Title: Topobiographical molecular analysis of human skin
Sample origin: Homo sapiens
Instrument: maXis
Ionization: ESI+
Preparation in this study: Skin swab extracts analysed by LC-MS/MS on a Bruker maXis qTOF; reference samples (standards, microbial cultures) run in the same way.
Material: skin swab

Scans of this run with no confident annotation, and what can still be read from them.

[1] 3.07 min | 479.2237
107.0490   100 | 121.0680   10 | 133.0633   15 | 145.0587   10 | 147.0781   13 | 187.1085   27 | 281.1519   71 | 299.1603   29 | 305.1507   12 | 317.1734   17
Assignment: Tentative composition C25H35O9+.
Candidates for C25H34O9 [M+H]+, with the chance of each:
  OCC1OC(OC(CCc2ccc(O)cc2)CC(O)CCc2ccc(O)cc2)C(O)C(O)C1O: 0.39
  OCC1OC(OC(CCc2ccc(O)cc2)C(O)CCCc2ccc(O)cc2)C(O)C(O)C1O: 0.03
  none of these: 0.58
Peak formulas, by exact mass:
  107.0490 C7H7O+
  133.0633 C9H9O+
  147.0781 C10H11O+
  187.1085 C13H15O+
  281.1519 C19H21O2+
  299.1603 C19H23O3+
  317.1734 C19H25O4+

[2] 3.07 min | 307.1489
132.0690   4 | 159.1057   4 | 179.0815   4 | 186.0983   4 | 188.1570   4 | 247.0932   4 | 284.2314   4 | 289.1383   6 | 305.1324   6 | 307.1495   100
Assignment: Tentative composition C15H24NaO5+. This ion alone may not settle the call.

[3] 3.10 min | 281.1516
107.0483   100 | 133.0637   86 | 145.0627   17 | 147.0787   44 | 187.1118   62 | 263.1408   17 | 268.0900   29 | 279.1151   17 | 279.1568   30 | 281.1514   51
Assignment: Tentative composition C19H21O2+.
Peak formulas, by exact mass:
  107.0483 C7H7O+
  133.0637 C9H9O+
  145.0627 C10H9O+
  147.0787 C10H11O+
  187.1118 C13H15O+ (loss of C6H6O)
  263.1408 C19H19O+ (loss of H2O)
  281.1514 C19H21O2+ precursor

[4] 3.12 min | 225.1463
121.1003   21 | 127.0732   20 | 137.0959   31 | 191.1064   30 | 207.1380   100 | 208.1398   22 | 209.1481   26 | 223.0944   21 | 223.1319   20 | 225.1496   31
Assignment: Tentative composition C13H21O3+.
Peak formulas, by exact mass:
  121.1003 C9H13+
  127.0732 C7H11O2+ (loss of C6H10O)
  137.0959 C9H13O+ (loss of C4H8O2)
  191.1064 C12H15O2+ (loss of CH6O)
  207.1380 C13H19O2+ (loss of H2O)
  225.1496 C13H21O3+ precursor

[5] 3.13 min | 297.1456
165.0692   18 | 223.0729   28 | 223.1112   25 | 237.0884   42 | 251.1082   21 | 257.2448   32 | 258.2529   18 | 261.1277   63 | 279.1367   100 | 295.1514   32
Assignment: Tentative composition C19H21O3+. This scan alone may not settle the call.
Peak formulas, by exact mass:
  165.0692 C13H9+
  223.0729 C15H11O2+ (loss of C4H10O)
  223.1112 C16H15O+ (loss of C3H6O2)
  237.0884 C16H13O2+ (loss of C3H8O)
  251.1082 C17H15O2+ (loss of C2H6O)
  261.1277 C19H17O+ (loss of 2 H2O)
  279.1367 C19H19O2+ (loss of H2O)

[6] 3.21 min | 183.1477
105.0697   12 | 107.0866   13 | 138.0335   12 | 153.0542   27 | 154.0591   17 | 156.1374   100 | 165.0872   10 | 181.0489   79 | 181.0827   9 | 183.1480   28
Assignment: Tentative composition C10H19N2O+. This scan alone may not settle the call.

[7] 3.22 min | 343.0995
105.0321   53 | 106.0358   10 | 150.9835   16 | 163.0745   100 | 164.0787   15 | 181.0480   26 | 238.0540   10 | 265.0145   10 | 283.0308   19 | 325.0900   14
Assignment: Likely formula C15H20O10 ([M+H-H2O]+, ion C15H19O9+). This scan alone may not settle the call.
Candidates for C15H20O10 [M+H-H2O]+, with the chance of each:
  COc1cc(C(=O)OCC2OC(O)C(O)C(O)C2O)cc(OC)c1O: 0.25
  Benzoic acid + 1O, 2MeO, O-Hex, COc1cc(C(=O)OC2OC(CO)C(O)C(O)C2O)cc(OC)c1O: 0.07
  Glucosyringic acid, COc1cc(C(=O)O)cc(OC)c1OC1OC(CO)C(O)C(O)C1O: 0.06
  none of these: 0.62
Peak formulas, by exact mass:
  105.0321 C7H5O+
  163.0745 C10H11O2+
  181.0480 C9H9O4+
  325.0900 C15H17O8+ (loss of H2O)

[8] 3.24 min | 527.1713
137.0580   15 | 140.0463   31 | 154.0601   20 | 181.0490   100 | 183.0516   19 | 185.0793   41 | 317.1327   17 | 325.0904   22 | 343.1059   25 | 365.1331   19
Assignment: Tentative composition C24H31O13+. This scan alone may not settle the call.
Candidates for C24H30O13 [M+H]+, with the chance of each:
  COc1cc(C(=O)OCC2OC(Oc3cc(OC)c(OC)c(OC)c3)C(O)C(O)C2O)cc(OC)c1O: 0.21
  none of these: 0.79
Peak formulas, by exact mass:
  137.0580 C8H9O2+
  181.0490 C9H9O4+
  185.0793 C9H13O4+
  325.0904 C15H17O8+
  365.1331 C22H21O5+

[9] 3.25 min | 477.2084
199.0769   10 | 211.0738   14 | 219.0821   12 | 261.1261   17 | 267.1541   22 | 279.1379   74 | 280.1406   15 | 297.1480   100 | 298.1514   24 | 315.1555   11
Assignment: Tentative composition C25H33O9+.
Peak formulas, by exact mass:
  211.0738 C14H11O2+
  261.1261 C19H17O+
  279.1379 C19H19O2+
  297.1480 C19H21O3+
  315.1555 C19H23O4+

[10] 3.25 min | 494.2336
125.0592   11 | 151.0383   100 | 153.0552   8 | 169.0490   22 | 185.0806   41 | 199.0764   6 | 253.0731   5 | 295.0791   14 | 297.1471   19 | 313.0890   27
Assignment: Tentatively O=C(CCc1ccc(O)cc1)CC(CCc1ccc(O)cc1)OC1OC(CO)C(O)C(O)C1O or a related isomer (C25H32O9, [M+NH4]+). Likely class: Diarylheptanoids. This scan alone may not settle the call.
Candidates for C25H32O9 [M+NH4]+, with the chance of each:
  O=C(CCc1ccc(O)cc1)CC(CCc1ccc(O)cc1)OC1OC(CO)C(O)C(O)C1O: 0.55
  none of these: 0.45
Peak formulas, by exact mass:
  125.0592 C7H9O2+
  151.0383 C8H7O3+
  153.0552 C8H9O3+
  169.0490 C8H9O4+
  185.0806 C9H13O4+
  199.0764 C13H11O2+
  295.0791 C14H15O7+
  297.1471 C19H21O3+
  313.0890 C14H17O8+

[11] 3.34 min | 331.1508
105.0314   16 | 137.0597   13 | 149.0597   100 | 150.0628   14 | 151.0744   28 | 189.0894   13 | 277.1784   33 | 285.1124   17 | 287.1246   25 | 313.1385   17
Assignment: Tentatively Tetrahydrosappanone A Trimethyl Ether, COc1ccc2c(c1)OCC(Cc1ccc(OC)c(OC)c1)C2O or a related isomer (C19H22O5, [M+H]+).
Candidates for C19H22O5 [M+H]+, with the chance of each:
  Tetrahydrosappanone A Trimethyl Ether, COc1ccc2c(c1)OCC(Cc1ccc(OC)c(OC)c1)C2O: 0.45
  none of these: 0.55
Peak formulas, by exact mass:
  105.0314 C7H5O+
  137.0597 C8H9O2+
  149.0597 C9H9O2+
  151.0744 C9H11O2+
  189.0894 C12H13O2+
  285.1124 C17H17O4+ (loss of C2H6O)
  287.1246 C17H19O4+ (loss of C2H4O)
  313.1385 C19H21O4+ (loss of H2O)

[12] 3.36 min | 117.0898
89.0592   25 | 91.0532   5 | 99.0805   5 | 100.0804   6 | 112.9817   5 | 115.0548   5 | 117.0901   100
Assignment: The ion is C6H13O2+. This scan alone may not settle the call.
Candidates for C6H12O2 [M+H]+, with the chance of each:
  Butyl acetate, CCCCOC(C)=O: 0.24
  ethyl butanoate, CCCC(=O)OCC: 0.15
  Ethyl isobutyrate, CCOC(=O)C(C)C: 0.12
  none of these: 0.49
Peak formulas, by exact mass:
  89.0592 C4H9O2+ (loss of C2H4)
  99.0805 C6H11O+ (loss of H2O)
  117.0901 C6H13O2+ precursor

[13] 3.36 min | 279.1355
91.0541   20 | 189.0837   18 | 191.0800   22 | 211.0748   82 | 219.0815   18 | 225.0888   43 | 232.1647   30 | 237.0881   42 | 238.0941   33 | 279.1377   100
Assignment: Tentative composition C19H19O2+. May be an in-source fragment.

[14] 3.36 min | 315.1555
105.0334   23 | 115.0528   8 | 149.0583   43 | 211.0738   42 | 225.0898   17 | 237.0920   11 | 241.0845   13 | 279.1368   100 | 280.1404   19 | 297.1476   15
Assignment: Likely calcium adduct ion: CaC13H27N2O4+.

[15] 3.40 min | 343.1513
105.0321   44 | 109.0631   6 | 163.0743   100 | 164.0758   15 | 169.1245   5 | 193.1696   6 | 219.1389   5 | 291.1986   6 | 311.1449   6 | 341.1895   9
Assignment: [M+H]+ of C20H22O5; probably Di(propylene glycol) dibenzoate, CC(COCC(C)OC(=O)c1ccccc1)OC(=O)c1ccccc1 or a near isomer. Likely class: Benzene and substituted derivatives.
Candidates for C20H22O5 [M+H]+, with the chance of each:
  Di(propylene glycol) dibenzoate, CC(COCC(C)OC(=O)c1ccccc1)OC(=O)c1ccccc1: 0.45
  3-(3-benzoyloxypropoxy)propyl benzoate, O=C(OCCCOCCCOC(=O)c1ccccc1)c1ccccc1: 0.09
  2-(2-benzoyloxypropoxy)propyl benzoate, CC(COC(=O)c1ccccc1)OCC(C)OC(=O)c1ccccc1: 0.08
  none of these: 0.38
Peak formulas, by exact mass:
  105.0321 C7H5O+
  109.0631 C7H9O+
  163.0743 C10H11O2+
  219.1389 C14H19O2+

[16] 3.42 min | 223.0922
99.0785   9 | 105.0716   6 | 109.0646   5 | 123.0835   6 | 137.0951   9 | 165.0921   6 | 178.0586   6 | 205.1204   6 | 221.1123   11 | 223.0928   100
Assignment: Tentative composition C10H16NaO4+. This ion alone may not settle the call.

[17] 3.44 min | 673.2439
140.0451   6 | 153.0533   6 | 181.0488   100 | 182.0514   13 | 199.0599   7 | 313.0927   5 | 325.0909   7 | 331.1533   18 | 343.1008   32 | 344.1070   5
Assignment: Likely formula C34H40O14 ([M+H]+, ion C34H41O14+). Likely class: Tannins.
Peak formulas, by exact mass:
  153.0533 C8H9O3+
  181.0488 C9H9O4+
  199.0599 C9H11O5+
  313.0927 C14H17O8+
  325.0909 C15H17O8+
  331.1533 C19H23O5+
  343.1008 C15H19O9+

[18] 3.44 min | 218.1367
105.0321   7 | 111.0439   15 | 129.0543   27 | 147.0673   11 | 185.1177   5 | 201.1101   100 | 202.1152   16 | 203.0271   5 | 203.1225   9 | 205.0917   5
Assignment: Tentative composition C10H20NO4+.
Peak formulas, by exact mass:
  105.0321 C7H5O+
  111.0439 C6H7O2+
  129.0543 C6H9O3+ (loss of C4H11NO)
  201.1101 C10H17O4+ (loss of NH3)

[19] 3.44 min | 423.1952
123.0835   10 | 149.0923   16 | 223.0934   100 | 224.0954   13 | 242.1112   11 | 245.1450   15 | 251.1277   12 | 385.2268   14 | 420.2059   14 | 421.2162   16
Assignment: Tentative composition C20H32NaO8+. This scan alone may not settle the call.
Peak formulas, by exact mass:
  149.0923 C8H14NaO+
  251.1277 C14H19O4+

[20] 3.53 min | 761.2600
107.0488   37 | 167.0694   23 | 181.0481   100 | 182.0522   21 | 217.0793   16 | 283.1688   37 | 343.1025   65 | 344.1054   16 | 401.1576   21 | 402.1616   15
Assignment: Likely formula C37H44O17 ([M+H]+, ion C37H45O17+). This scan alone may not settle the call.
Candidates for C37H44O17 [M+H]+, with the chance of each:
  COc1cc(C(=O)OCC2OC(Oc3c(OC)cc(C4OCC5C(c6cc(OC)c(O)c(OC)c6)OCC45)cc3OC)C(O)C(O)C2O)cc(OC)c1O (in silico): 0.17
  none of these: 0.83
Peak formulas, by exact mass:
  107.0488 C7H7O+
  167.0694 C9H11O3+
  181.0481 C9H9O4+
  283.1688 C19H23O2+
  343.1025 C15H19O9+
  401.1576 C22H25O7+

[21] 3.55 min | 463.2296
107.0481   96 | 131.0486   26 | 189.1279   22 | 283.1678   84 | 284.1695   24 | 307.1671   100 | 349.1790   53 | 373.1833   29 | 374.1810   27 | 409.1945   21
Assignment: Likely formula C25H34O8 ([M+H]+, ion C25H35O8+).
Candidates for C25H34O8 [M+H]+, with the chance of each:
  OCC1OC(OC(CCCCc2ccc(O)cc2)CCc2ccc(O)cc2)C(O)C(O)C1O: 0.10
  none of these: 0.90
Peak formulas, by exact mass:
  107.0481 C7H7O+
  131.0486 C9H7O+
  189.1279 C13H17O+
  283.1678 C19H23O2+
  349.1790 C23H25O3+
  373.1833 C18H29O8+ (loss of C7H6)
  409.1945 C25H29O5+ (loss of 3 H2O)

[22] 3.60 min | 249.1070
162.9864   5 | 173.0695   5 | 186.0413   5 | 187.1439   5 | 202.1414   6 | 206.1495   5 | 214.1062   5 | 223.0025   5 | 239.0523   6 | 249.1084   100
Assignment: The ion is C12H18NaO4+. This ion alone may not settle the call.

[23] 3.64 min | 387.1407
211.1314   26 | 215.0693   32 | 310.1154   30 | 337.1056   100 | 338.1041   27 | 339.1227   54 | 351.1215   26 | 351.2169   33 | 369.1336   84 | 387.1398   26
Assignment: Tentative composition C21H23O7+.
Candidates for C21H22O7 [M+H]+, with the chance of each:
  COc1cc(C2Oc3c(OC)cc(C=CC=O)cc3C2CO)cc(OC)c1O: 0.27
  none of these: 0.73
Peak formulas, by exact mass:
  215.0693 C13H11O3+
  337.1056 C20H17O5+ (loss of CH6O2)
  339.1227 C20H19O5+ (loss of CH4O2)
  351.1215 C21H19O5+ (loss of 2 H2O)
  369.1336 C21H21O6+ (loss of H2O)
  387.1398 C21H23O7+ precursor

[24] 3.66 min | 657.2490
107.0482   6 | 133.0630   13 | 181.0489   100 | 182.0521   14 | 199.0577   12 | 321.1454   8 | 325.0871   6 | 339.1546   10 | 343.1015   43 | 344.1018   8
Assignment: Likely formula C34H40O13 ([M+H]+, ion C34H41O13+).
Candidates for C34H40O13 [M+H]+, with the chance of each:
  COc1cc(C(=O)OCC2OC(OC(CCc3ccc(O)cc3)CC(=O)CCc3ccc(O)cc3)C(O)C(O)C2O)cc(OC)c1O (in silico): 0.12
  none of these: 0.88
Peak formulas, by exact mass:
  107.0482 C7H7O+
  133.0630 C9H9O+
  181.0489 C9H9O4+
  199.0577 C9H11O5+
  321.1454 C21H21O3+
  339.1546 C21H23O4+
  343.1015 C15H19O9+

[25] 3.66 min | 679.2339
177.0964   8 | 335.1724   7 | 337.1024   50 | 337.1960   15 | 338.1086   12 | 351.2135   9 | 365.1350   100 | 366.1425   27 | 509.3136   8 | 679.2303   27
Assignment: Likely formula C34H40O13 ([M+Na]+, ion C34H40NaO13+). This ion alone may not settle the call.

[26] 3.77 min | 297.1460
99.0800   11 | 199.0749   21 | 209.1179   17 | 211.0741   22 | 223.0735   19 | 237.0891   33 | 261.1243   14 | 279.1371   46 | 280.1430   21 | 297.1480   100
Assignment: Likely formula C19H20O3 ([M+H]+, ion C19H21O3+). This scan alone may not settle the call.
Peak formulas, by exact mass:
  99.0800 C6H11O+
  199.0749 C13H11O2+ (loss of C6H10O)
  209.1179 C12H17O3+ (loss of C7H4)
  211.0741 C14H11O2+ (loss of C5H10O)
  223.0735 C15H11O2+ (loss of C4H10O)
  237.0891 C16H13O2+ (loss of C3H8O)
  261.1243 C19H17O+ (loss of 2 H2O)
  279.1371 C19H19O2+ (loss of H2O)
  297.1480 C19H21O3+ precursor

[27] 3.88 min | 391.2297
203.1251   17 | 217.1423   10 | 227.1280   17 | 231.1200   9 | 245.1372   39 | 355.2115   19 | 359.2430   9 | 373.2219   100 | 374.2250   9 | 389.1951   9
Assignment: Tentative composition C19H35O8+.
Peak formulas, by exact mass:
  203.1251 C10H19O4+
  217.1423 C11H21O4+
  227.1280 C12H19O4+
  231.1200 C11H19O5+
  245.1372 C12H21O5+
  355.2115 C19H31O6+ (loss of 2 H2O)
  373.2219 C19H33O7+ (loss of H2O)

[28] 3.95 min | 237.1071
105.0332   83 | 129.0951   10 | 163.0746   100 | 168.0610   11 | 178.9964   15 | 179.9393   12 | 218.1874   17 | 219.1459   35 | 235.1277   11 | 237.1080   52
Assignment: Tentative composition C11H18NaO4+. This ion alone may not settle the call.
Peak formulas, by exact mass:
  105.0332 C7H5O+
  163.0746 C10H11O2+ (loss of CH7NaO2)
  237.1080 C11H18NaO4+ precursor

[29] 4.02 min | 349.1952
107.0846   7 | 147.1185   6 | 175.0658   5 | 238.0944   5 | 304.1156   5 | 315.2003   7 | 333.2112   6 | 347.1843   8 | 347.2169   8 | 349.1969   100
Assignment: Tentative composition C18H30NaO5+. This ion alone may not settle the call.

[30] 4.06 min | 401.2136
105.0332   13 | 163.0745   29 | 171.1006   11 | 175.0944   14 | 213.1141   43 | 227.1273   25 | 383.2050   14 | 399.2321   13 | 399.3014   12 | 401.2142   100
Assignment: Tentative composition C20H33O8+. This scan alone may not settle the call.

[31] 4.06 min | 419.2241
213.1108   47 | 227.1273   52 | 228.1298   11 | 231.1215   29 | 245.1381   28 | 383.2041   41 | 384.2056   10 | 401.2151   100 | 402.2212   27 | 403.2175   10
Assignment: Tentative composition C20H35O9+.
Peak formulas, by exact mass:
  213.1108 C11H17O4+
  227.1273 C12H19O4+
  231.1215 C11H19O5+
  245.1381 C12H21O5+
  383.2041 C20H31O7+ (loss of 2 H2O)
  401.2151 C20H33O8+ (loss of H2O)

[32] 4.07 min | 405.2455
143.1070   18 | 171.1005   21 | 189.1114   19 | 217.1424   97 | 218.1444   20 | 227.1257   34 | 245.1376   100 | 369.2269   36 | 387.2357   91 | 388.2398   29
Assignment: Tentative composition C20H37O8+.
Peak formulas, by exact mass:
  143.1070 C8H15O2+
  171.1005 C9H15O3+
  189.1114 C9H17O4+
  217.1424 C11H21O4+
  227.1257 C12H19O4+
  245.1376 C12H21O5+
  369.2269 C20H33O6+ (loss of 2 H2O)
  387.2357 C20H35O7+ (loss of H2O)

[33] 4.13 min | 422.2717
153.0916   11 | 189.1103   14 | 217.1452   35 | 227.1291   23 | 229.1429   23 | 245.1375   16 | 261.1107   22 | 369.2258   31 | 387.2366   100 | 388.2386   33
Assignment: Tentative composition C21H38F2NO5+. This scan alone may not settle the call.
Peak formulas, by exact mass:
  189.1103 C9H17O4+
  229.1429 C12H21O4+
  245.1375 C12H21O5+
  261.1107 C12H18FO5+
  369.2258 C21H31F2O3+ (loss of 2 H2O + NH3)

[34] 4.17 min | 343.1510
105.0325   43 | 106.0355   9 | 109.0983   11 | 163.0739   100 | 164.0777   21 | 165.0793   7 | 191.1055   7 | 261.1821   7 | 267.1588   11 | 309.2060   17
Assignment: [M+H]+ of C20H22O5; best candidate, uncertain: Di(propylene glycol) dibenzoate, CC(COCC(C)OC(=O)c1ccccc1)OC(=O)c1ccccc1.
Candidates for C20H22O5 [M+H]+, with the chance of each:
  Di(propylene glycol) dibenzoate, CC(COCC(C)OC(=O)c1ccccc1)OC(=O)c1ccccc1: 0.51
  3-(3-benzoyloxypropoxy)propyl benzoate, O=C(OCCCOCCCOC(=O)c1ccccc1)c1ccccc1: 0.07
  2-(2-benzoyloxypropoxy)propyl benzoate, CC(COC(=O)c1ccccc1)OCC(C)OC(=O)c1ccccc1: 0.07
  none of these: 0.35
Peak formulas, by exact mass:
  105.0325 C7H5O+
  163.0739 C10H11O2+
  191.1055 C12H15O2+
